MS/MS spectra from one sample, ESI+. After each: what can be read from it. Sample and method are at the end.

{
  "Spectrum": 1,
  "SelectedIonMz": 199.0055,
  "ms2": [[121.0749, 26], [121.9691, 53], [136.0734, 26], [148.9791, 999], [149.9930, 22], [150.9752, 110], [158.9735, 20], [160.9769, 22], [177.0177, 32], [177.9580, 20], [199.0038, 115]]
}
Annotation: Likely inorganic or metal-containing ion. Eluted at 11.3 min.

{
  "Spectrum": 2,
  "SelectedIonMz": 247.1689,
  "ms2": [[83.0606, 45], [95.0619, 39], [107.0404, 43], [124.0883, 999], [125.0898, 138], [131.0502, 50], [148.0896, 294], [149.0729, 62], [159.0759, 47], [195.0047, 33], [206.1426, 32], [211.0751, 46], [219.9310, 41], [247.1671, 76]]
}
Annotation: Tentative composition C16H23O2+. Eluted at 11.4 min.
Assigned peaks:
- 131.0502: C9H7O+
- 247.1671: precursor

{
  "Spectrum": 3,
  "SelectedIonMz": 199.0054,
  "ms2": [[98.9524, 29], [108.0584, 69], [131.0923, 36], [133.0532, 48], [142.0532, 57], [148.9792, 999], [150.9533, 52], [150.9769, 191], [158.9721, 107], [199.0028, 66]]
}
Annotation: Likely inorganic or metal-containing ion. Eluted at 11.4 min.

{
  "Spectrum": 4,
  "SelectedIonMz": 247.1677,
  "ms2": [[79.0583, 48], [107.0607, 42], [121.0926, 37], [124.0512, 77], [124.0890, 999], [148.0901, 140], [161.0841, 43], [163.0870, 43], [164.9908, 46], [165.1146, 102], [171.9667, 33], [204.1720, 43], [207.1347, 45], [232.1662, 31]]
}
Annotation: Possibly a dimer of the ion at 124.0890. Tentative formulas, best first: C11H23N2O4+, score 0.34; C16H23O2+, score 0.26. Eluted at 11.4 min.

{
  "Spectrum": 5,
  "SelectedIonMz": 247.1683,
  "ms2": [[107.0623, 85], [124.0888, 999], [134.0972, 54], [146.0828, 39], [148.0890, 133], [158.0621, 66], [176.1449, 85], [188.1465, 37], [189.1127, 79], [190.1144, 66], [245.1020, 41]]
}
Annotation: Possibly a dimer of the ion at 124.0888. Tentative formulas, best first: C16H23O2+, score 0.39. Eluted at 11.4 min.

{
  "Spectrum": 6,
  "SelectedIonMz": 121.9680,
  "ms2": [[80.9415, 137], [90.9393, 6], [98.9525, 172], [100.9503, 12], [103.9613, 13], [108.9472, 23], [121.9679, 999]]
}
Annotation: Likely inorganic or metal-containing ion. Eluted at 11.5 min.

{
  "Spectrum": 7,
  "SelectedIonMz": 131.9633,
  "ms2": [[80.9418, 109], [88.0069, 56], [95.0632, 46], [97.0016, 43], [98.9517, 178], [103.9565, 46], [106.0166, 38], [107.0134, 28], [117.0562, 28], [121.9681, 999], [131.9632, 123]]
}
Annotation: Likely inorganic or metal-containing ion. Eluted at 11.6 min.

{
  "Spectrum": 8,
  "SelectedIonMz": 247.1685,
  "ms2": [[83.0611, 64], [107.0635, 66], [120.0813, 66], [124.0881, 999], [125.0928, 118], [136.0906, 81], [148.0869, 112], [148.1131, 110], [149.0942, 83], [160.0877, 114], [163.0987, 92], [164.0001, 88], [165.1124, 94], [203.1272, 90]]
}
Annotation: Tentative composition C12H19N6+. Eluted at 11.9 min.
Assigned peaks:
- 83.0611: C4H7N2+
- 120.0813: C8H10N+
- 124.0881: C6H10N3+
- 148.0869: C8H10N3+
- 160.0877: C9H10N3+
- 163.0987: C8H11N4+
- 165.1124: C8H13N4+

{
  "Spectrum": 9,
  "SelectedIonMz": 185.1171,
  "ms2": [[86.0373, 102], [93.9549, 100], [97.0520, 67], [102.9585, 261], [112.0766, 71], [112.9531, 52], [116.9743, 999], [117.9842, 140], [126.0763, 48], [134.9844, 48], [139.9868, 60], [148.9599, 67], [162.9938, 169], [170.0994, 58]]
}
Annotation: Tentative composition C10H17O3+. The call may need more than this one scan. Some main peaks are unassigned, so the spectrum may be mixed. Eluted at 12.0 min.

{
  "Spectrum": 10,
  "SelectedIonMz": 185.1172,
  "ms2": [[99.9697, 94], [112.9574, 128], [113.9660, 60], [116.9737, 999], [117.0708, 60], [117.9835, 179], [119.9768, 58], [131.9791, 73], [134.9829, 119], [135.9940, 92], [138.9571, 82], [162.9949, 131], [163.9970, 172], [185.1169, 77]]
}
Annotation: Tentative composition C10H17O3+. The call may need more than this one scan. Some main peaks are unassigned, so the spectrum may be mixed. Eluted at 12.2 min.

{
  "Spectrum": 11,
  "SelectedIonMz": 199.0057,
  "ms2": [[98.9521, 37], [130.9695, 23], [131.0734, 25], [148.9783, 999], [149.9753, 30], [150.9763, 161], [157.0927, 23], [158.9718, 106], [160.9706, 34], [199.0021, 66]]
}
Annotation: Likely inorganic or metal-containing ion. Eluted at 12.4 min.

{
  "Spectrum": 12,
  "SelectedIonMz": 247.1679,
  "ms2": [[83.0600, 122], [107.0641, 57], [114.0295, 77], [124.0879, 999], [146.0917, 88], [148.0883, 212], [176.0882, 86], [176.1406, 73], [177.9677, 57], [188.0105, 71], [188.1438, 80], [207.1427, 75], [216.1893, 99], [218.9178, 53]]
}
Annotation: Tentative composition C16H23O2+. A better scan would help confirm this. Eluted at 12.5 min.

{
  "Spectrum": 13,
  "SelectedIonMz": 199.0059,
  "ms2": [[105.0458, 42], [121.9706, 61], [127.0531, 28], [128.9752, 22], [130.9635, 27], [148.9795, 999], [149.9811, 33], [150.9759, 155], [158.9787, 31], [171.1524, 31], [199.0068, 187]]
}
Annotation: Likely inorganic or metal-containing ion. Eluted at 12.5 min.

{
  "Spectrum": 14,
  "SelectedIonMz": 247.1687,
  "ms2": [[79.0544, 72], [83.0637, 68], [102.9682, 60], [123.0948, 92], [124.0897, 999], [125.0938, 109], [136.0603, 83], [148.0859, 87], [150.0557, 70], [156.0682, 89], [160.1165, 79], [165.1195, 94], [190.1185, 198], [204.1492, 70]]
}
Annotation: Tentative composition C16H23O2+. Eluted at 12.5 min.
Assigned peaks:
- 79.0544: C6H7+

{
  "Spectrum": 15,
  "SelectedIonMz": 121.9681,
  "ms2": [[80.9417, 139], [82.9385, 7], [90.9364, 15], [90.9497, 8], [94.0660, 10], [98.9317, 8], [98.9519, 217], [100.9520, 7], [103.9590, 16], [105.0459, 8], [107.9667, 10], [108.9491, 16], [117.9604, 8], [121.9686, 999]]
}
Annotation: Likely inorganic or metal-containing ion. Eluted at 12.6 min.

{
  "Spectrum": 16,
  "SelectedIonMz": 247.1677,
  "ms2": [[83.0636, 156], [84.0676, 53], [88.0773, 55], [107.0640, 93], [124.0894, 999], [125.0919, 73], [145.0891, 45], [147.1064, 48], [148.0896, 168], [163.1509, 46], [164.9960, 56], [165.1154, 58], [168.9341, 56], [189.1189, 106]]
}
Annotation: Tentative composition C16H23O2+. A better scan would help confirm this. Eluted at 12.6 min.

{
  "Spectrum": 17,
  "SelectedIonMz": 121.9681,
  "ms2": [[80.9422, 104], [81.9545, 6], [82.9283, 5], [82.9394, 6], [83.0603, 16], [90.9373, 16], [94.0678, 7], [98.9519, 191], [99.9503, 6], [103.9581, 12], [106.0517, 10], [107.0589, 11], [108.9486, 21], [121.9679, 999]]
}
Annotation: Likely inorganic or metal-containing ion. Eluted at 12.6 min.

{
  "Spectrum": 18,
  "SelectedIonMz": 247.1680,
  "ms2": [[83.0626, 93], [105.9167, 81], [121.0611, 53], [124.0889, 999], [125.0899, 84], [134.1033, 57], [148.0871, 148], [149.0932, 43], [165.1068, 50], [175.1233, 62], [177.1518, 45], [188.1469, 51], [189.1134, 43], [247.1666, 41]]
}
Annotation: Possibly a dimer of the ion at 124.0889. Tentative formulas, best first: C16H23O2+, score 0.33. Eluted at 12.7 min.

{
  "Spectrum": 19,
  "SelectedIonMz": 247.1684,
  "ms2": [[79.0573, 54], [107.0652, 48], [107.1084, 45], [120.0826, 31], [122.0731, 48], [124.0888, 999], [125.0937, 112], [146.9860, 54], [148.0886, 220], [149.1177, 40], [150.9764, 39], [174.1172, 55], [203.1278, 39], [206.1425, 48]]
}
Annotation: Tentative composition C16H23O2+. Eluted at 12.9 min.

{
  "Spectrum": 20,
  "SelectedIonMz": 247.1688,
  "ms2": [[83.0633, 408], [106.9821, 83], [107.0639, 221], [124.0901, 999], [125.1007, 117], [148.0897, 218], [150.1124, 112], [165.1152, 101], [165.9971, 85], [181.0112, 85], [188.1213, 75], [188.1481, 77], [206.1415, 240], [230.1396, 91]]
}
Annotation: Tentative composition C16H23O2+. Some main peaks are unassigned, so the spectrum may be mixed. Eluted at 13.0 min.

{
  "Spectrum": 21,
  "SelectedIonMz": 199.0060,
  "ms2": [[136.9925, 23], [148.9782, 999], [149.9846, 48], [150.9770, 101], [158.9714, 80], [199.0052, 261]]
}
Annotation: Likely inorganic or metal-containing ion. Eluted at 13.0 min.

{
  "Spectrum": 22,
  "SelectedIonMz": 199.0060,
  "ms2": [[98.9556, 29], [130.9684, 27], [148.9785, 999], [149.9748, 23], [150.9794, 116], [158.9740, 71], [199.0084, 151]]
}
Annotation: Likely inorganic or metal-containing ion. Eluted at 13.1 min.

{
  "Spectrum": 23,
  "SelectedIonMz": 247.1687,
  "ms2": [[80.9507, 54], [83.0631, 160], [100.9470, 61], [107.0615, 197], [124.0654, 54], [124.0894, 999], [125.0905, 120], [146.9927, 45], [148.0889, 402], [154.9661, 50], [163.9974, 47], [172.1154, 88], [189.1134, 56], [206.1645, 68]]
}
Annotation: Possibly a dimer of the ion at 124.0894. Tentative formulas, best first: C16H23O2+, score 0.24. Eluted at 13.1 min.

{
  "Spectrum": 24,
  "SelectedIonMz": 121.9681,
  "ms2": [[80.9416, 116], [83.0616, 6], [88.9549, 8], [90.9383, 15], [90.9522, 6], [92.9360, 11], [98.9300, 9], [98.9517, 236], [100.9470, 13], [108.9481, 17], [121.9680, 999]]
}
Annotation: Likely inorganic or metal-containing ion. Eluted at 13.1 min.

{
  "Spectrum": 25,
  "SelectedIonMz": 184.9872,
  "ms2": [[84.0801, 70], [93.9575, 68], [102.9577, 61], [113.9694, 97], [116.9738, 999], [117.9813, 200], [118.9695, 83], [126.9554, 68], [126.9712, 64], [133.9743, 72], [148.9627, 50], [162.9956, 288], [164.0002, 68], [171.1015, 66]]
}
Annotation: Tentative formulas, best first: C5H2ClN4O2+, score 0.13. Eluted at 13.1 min.

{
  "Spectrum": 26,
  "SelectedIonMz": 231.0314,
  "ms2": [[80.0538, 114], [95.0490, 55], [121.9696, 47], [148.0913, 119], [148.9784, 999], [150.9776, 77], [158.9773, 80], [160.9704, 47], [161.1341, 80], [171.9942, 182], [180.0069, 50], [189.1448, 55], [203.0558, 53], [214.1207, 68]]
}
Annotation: Tentative formulas, best first: C12H8ClN2O+, score 0.18. Eluted at 13.1 min.

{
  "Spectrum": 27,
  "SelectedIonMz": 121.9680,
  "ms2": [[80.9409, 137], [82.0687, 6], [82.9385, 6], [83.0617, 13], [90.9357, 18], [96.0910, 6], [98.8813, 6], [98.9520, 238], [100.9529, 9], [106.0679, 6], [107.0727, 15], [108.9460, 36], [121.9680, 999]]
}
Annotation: Likely inorganic or metal-containing ion. Eluted at 13.1 min.

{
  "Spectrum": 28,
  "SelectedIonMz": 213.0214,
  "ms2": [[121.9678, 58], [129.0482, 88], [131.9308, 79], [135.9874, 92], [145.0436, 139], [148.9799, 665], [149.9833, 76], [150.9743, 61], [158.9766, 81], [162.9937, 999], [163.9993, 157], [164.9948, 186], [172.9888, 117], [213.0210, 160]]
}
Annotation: Likely metal adduct ion. Eluted at 13.2 min.

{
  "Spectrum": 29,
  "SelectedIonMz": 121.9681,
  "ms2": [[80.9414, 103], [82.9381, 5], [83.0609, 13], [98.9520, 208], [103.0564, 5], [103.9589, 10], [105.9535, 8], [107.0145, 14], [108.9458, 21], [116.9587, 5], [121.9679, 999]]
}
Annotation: Likely inorganic or metal-containing ion. Eluted at 13.2 min.

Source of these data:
Organisms in the study include: Mus musculus, Trypanosoma cruzi
Instrument: maXis
Study: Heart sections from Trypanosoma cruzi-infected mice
